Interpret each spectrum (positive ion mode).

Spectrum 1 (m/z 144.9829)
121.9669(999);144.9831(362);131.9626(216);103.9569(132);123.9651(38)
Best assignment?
Likely inorganic or metal-containing ion. This scan alone may not settle the call. Estimated probability 0.63. Observed at 728 s.

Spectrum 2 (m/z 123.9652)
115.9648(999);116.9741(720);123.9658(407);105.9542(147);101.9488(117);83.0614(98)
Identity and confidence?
Likely inorganic or metal-containing ion. Estimated probability 0.80. Observed at 726 s.

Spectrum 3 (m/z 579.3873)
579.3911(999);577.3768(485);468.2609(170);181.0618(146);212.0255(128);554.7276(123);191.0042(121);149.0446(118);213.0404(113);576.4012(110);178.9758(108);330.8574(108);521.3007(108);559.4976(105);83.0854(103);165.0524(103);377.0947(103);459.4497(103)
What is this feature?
Small ions: 83.0854 C6H11+. Observed at 729 s.

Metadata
Organism or sample type: Mus musculus
Instrument: maXis 4G
Preparation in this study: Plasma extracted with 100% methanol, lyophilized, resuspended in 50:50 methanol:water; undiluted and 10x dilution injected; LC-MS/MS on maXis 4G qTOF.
Extract: methanol
Setting: germ-free
Dose: undiluted
Material: peripheral blood plasma
Dataset: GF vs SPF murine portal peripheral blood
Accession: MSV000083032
